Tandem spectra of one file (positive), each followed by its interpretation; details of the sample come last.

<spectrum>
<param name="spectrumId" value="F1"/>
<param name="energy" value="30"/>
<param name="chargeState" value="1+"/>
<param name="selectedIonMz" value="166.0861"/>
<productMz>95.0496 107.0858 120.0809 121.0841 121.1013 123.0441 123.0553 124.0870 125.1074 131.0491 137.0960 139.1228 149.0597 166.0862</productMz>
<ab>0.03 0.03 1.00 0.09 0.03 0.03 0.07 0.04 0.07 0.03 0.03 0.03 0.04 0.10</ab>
<annotation>"" "" "C8H10N+ phenylalanine immonium" "" "" "" "" "" "" "" "" "" "" "C9H12NO2+ precursor"</annotation>
</spectrum>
[M+H]+ of C9H11NO2, probably Phenylalanine, NC(Cc1ccccc1)C(=O)O. Likely class: Carboxylic acids and derivatives. (p = 0.90). Observed at 892 s.
Ranked candidates for C9H11NO2 [M+H]+: Phenylalanine, NC(Cc1ccccc1)C(=O)O 0.90; none of these 0.10

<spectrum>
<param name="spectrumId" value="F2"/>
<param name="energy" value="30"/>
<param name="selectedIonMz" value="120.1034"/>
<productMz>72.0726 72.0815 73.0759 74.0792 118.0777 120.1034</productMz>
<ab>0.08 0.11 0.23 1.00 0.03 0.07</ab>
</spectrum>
Small ions: 72.0815 C4H10N+. No confident formula. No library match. Observed at 892 s.

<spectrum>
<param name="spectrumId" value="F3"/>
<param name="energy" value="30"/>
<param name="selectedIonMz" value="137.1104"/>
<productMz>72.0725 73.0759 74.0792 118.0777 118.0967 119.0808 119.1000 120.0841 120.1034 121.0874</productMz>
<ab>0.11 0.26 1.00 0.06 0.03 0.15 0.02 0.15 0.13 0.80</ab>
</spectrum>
Mass differences fit NH3 to 120.0841. No confident formula. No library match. Observed at 892 s.

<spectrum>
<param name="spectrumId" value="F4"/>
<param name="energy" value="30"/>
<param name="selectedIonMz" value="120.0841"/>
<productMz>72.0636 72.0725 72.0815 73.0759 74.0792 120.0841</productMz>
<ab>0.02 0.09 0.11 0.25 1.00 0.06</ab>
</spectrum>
Mass differences fit CH2O2 to 74.0792. Small ions: 72.0815 C4H10N+. No confident formula. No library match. The spectrum may be mixed. Observed at 892 s.

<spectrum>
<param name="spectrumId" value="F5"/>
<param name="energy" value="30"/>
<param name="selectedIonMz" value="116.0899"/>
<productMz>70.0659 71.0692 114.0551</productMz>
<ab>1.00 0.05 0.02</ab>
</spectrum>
The ion is C5H11N2O+. The selected precursor is its M+1 isotope peak. (p = 0.98) The spectrum may be mixed. Observed at 894 s.

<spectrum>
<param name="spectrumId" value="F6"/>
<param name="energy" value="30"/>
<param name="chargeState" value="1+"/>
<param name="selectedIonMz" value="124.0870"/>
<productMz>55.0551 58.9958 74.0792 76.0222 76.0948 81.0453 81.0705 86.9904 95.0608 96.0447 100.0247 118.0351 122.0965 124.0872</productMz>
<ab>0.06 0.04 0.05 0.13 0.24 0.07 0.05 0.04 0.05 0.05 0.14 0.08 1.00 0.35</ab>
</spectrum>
Tentative composition C6H10N3+. This spectrum alone may not be enough to confirm it. Observed at 895 s.

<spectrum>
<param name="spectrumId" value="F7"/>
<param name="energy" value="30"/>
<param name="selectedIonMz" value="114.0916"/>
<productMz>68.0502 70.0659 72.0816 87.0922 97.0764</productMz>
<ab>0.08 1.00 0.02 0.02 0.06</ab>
<annotation>"C4H6N+" "C4H8N+" "" "" ""</annotation>
</spectrum>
Ion C6H12NO+, likely [M+H]+ of C6H11NO; structure open. (p = 0.79) The spectrum may be mixed. Observed at 896 s.

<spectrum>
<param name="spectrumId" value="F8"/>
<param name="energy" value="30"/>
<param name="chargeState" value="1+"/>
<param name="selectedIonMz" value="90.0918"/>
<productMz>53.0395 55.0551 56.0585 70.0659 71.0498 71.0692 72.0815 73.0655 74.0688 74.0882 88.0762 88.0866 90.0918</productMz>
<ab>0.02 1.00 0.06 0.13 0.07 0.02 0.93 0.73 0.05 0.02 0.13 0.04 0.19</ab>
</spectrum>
Mass differences fit NH3 to 73.0655, H2O to 72.0815, H2O + NH3 to 55.0551. Small ions: 88.0762 C4H10NO+, 73.0655 C4H9O+, 72.0815 C4H10N+. No confident formula. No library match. Observed at 897 s.

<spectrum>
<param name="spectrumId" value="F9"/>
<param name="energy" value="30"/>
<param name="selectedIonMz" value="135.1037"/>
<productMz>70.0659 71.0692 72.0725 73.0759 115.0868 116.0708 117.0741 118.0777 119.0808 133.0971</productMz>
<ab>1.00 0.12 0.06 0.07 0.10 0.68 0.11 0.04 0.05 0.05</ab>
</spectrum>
[M+H]+ of C5H12N2O2, probably Ornithine, NCCCC(N)C(=O)O. The selected precursor is its M+2 isotope peak. (p = 0.77). Observed at 898 s.

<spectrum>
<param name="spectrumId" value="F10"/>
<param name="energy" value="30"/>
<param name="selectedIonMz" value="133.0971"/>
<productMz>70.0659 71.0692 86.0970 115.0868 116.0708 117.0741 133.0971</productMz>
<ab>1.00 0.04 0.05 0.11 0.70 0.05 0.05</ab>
<annotation>"C4H8N+" "" "" "C5H11N2O+" "C5H10NO2+" "" "C5H13N2O2+ precursor"</annotation>
</spectrum>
[M+H]+ of C5H12N2O2, probably Ornithine, NCCCC(N)C(=O)O. (p = 0.83). Observed at 899 s.
Ranked candidates for C5H12N2O2 [M+H]+: Ornithine, NCCCC(N)C(=O)O 0.83; none of these 0.17

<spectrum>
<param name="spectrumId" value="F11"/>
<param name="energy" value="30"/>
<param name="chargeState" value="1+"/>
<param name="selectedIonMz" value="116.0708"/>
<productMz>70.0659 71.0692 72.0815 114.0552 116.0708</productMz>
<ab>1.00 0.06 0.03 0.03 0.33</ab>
<annotation>"C4H8N+" "" "" "" "C5H10NO2+ precursor"</annotation>
</spectrum>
Tentatively Proline, O=C(O)C1CCCN1 or a related isomer (C5H9NO2, [M+H]+). (p = 0.57). Observed at 900 s.
Ranked candidates for C5H9NO2 [M+H]+: Proline, O=C(O)C1CCCN1 0.40; none of these 0.60

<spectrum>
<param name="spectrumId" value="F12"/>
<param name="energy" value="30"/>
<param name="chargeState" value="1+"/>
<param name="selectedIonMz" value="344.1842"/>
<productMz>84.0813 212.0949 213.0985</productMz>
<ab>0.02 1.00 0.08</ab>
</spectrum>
No confident formula. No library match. Observed at 900 s.

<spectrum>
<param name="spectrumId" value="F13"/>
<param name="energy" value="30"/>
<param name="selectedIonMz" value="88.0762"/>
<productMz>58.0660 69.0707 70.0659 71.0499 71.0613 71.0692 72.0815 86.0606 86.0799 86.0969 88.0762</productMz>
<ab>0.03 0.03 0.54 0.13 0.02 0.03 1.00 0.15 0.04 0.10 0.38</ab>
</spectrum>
Mass differences fit NH3 to 71.0499, H2O to 70.0659. Small ions: 86.0606 C4H8NO+, 72.0815 C4H10N+. No confident formula. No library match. Observed at 901 s.

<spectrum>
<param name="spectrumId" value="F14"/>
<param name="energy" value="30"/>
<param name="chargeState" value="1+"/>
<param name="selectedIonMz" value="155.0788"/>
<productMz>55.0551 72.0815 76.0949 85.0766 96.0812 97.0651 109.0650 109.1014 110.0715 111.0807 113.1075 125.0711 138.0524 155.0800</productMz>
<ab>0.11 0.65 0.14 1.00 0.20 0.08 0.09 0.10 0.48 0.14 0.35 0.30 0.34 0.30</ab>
<annotation>"C4H7+" "C4H10N+" "" "C4H9N2+" "" "" "" "" "" "" "" "" "C5H9NNaO2+" "C5H12N2NaO2+ precursor"</annotation>
</spectrum>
[M+Na]+ of C5H12N2O2, probably Ornithine, NCCCC(N)C(=O)O. This ion alone may not settle the call. (p = 0.77). Observed at 903 s.

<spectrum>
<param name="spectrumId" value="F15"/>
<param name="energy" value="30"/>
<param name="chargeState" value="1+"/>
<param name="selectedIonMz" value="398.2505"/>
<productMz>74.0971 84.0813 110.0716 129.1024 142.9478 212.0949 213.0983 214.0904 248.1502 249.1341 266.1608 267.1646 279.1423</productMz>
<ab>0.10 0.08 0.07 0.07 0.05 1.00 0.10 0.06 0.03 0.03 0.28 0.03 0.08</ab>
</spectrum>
Small ions: 129.1024 C6H13N2O+, 110.0716 C5H8N3+, 84.0813 C5H10N+, 74.0971 C4H12N+. No confident formula. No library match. Observed at 905 s.

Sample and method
Source: Mus musculus gut microbiota
Mass spectrometer: Thermo Q Exactive Orbitrap
Study design: Fecal microbiota from mice were cultured anaerobically with 13C-labelled inulin or 13C-cellulose to trace fiber-derived metabolites. The design pairs each mouse sample across the two fibers, and the culture medium was analysed by stable isotope-resolved metabolomics.
Time: 24 h
Material: culture medium of fecal microbiota
Method: HILIC positive mode
Dose: 4 g/L
Treatment: 13C-inulin
Data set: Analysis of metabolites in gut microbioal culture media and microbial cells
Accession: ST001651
